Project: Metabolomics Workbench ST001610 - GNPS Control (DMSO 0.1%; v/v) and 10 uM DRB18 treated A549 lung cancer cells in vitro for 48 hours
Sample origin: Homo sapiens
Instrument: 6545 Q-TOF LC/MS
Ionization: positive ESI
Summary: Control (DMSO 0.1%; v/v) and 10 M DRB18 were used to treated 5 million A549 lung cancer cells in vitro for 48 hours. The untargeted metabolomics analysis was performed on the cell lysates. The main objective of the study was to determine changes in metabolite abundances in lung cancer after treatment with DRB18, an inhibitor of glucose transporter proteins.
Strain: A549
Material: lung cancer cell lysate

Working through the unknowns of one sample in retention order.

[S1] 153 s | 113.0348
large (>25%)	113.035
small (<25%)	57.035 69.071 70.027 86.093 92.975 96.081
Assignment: Ion formula probably C4H5N2O2+. A better scan would help confirm this.

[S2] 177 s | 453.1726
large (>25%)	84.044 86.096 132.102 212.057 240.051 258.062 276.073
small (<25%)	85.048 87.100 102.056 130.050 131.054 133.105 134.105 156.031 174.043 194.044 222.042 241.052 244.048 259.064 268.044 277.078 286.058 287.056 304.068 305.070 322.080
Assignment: Ion formula probably C17H29N2O12+. Likely class: Carboxylic acids and derivatives. Estimated probability 0.70.
Peak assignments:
84.044 C4H6NO+
86.096 C5H12N+
102.056 C4H8NO2+
130.050 C5H8NO3+
132.102 C6H14NO2+
194.044 C9H8NO4+
240.051 C10H10NO6+
258.062 C10H12NO7+
276.073 C10H14NO8+
304.068 C14H12N2O6+•

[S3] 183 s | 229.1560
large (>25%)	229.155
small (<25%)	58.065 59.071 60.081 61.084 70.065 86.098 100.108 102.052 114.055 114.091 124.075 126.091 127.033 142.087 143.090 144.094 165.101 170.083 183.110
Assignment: Tentatively Tmap, CC(C(=O)N1CCCC1C(=O)[O-])[N+](C)(C)C or a related isomer (C11H21N2O3, [M]+). Likely class: Carboxylic acids and derivatives. Estimated probability 0.51.
Chance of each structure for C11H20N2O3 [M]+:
Tmap, CC(C(=O)N1CCCC1C(=O)[O-])[N+](C)(C)C (0.40)
not listed (0.60)
Peak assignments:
58.065 C3H8N+
60.081 C3H10N+
70.065 C4H8N+
114.055 C5H8NO2+
124.075 C7H10NO+
126.091 C7H12NO+
142.087 C7H12NO2+ (loss of C4H9NO)
229.155 C11H21N2O3+ precursor

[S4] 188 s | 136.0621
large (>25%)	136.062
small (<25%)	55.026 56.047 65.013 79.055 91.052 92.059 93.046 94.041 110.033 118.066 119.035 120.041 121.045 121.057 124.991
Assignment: Composition C5H6N5+; not identified further. A better scan would help confirm this.

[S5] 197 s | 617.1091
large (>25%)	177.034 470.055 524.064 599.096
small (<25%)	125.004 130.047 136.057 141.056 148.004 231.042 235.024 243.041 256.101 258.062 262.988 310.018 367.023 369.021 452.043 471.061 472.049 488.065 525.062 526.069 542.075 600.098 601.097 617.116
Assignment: Losses from the precursor: H2O to 599.096, C2H5NO2 to 542.075, C5H7NO3 to 488.065.

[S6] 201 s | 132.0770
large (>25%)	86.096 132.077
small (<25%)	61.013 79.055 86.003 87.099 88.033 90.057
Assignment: Ion formula probably C4H10N3O2+. The call may need more than this one scan.

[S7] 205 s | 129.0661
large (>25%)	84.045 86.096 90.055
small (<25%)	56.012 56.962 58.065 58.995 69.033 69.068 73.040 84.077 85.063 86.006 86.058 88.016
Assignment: Composition C5H9N2O2+; not identified further. A better scan would help confirm this. Much of the strong signal is not assigned to this ion.

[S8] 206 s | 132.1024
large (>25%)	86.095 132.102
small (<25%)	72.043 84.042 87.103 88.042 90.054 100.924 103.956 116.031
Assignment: Composition C6H14NO2+; not identified further. A better scan would help confirm this.

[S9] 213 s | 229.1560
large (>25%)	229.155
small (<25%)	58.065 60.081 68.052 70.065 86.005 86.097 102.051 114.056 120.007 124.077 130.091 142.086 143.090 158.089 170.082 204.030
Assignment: Tentatively Tmap, CC(C(=O)N1CCCC1C(=O)[O-])[N+](C)(C)C or a related isomer (C11H21N2O3, [M]+). Likely class: Carboxylic acids and derivatives. Estimated probability 0.51.
Chance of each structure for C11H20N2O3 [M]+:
Tmap, CC(C(=O)N1CCCC1C(=O)[O-])[N+](C)(C)C (0.40)
not listed (0.60)
Peak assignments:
58.065 C3H8N+
60.081 C3H10N+
70.065 C4H8N+
86.097 C5H12N+
142.086 C7H12NO2+ (loss of C4H9NO)
229.155 C11H21N2O3+ precursor

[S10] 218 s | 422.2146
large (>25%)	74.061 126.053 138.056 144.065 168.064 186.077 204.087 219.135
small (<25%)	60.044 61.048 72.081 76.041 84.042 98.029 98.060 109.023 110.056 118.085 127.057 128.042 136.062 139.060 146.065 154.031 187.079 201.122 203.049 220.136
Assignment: Fragments with one fitting formula: 144.065 C6H10NO3+, 98.060 C5H8NO+, 74.061 C3H8NO+, 72.081 C4H10N+, 60.044 C2H6NO+.

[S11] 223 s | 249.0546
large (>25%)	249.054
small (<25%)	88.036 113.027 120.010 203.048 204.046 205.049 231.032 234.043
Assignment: Ion C8H13N2O5S+, likely [M+H]+ of C8H12N2O5S; structure open. Likely class: Carboxylic acids and derivatives. A better scan would help confirm this. Estimated probability 0.92.
Chance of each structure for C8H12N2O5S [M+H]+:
CC1(C(=O)O)NC(C(=O)NCC(=O)O)CS1 (in silico) (0.16)
O=C(O)CNC(=O)C1CSCC(C(=O)O)N1 (in silico) (0.03)
not listed (0.81)
Peak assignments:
120.010 C3H6NO2S+
203.048 C7H11N2O3S+ (loss of CH2O2)
249.054 C8H13N2O5S+ precursor

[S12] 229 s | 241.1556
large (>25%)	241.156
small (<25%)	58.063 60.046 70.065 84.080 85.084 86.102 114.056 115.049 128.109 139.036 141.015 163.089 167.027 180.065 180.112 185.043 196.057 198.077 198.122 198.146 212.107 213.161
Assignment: Ion formula probably C12H21N2O3+.

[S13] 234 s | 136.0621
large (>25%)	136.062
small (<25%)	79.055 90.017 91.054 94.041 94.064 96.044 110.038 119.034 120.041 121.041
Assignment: Composition C5H6N5+; not identified further.

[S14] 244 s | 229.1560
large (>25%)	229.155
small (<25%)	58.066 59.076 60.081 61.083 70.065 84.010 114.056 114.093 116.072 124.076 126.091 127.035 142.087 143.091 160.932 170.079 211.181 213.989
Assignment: Ion formula probably C11H21N2O3+. The call may need more than this one scan. Estimated probability 0.84.
Chance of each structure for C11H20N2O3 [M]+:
Tmap, CC(C(=O)N1CCCC1C(=O)[O-])[N+](C)(C)C (0.49)
not listed (0.51)
Peak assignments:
58.066 C3H8N+
60.081 C3H10N+
70.065 C4H8N+
114.056 C5H8NO2+
124.076 C7H10NO+
229.155 C11H21N2O3+ precursor

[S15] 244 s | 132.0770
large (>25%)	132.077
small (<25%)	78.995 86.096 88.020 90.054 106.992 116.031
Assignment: Composition C4H10N3O2+; not identified further. A better scan would help confirm this.

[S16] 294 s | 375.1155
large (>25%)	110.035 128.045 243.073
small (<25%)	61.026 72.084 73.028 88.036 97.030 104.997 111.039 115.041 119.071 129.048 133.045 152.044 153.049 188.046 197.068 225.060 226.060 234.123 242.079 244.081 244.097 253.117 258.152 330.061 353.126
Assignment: Likely Nc1c(C(=O)NC(CC(=O)O)C(=O)O)ncn1C1OC(CO)C(O)C1O (C13H18N4O9, [M+H]+). Likely class: Purine nucleosides. Estimated probability 0.71.
Chance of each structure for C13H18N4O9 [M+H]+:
Nc1c(C(=O)NC(CC(=O)O)C(=O)O)ncn1C1OC(CO)C(O)C1O (0.71)
not listed (0.29)
Peak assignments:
73.028 C3H5O2+
110.035 C4H4N3O+
119.071 C5H11O3+
128.045 C4H6N3O2+
188.046 C9H6N3O2+
197.068 C7H9N4O3+
225.060 C7H13O8+
243.073 C8H11N4O5+ from *n1cnc(C(=O)NC(CC(=O)O)C(=O)O)c1N
244.081 C10H14NO6+
253.117 C12H17N2O4+

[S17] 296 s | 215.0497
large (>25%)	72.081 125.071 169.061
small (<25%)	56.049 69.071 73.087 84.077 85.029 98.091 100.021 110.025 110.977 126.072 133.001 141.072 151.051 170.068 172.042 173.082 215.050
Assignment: Ion formula probably C8H11N2O3S+. The call may need more than this one scan. Estimated probability 0.66.
Peak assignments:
69.071 C5H9+
85.029 C4H5O2+
125.071 C6H9N2O+ (loss of C2H2O2S)
169.061 C7H9N2O3+ (loss of CH2S)
215.050 C8H11N2O3S+ precursor

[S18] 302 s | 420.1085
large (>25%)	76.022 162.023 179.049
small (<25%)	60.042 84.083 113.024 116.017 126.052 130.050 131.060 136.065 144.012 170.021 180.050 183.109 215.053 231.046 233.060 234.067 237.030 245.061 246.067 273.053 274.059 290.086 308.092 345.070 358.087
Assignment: Ion C15H22N3O9S+, likely [M+H]+ of C15H21N3O9S; structure open. Likely class: Carboxylic acids and derivatives. Estimated probability 0.87.
Peak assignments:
76.022 C2H6NS+
113.024 C5H5O3+
116.017 C4H6NOS+
130.050 C5H8NO3+
162.023 C5H8NO3S+
215.053 C13H11OS+
231.046 C4H11N2O9+
233.060 C4H13N2O9+
245.061 C5H13N2O9+
308.092 C10H18N3O6S+

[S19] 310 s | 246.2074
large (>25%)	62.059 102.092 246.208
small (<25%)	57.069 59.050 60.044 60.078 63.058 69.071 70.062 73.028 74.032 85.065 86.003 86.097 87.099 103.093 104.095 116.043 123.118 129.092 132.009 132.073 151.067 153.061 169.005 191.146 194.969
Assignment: Fragments with one fitting formula: 102.092 C5H12NO+, 86.097 C5H12N+, 73.028 C3H5O2+, 60.044 C2H6NO+.
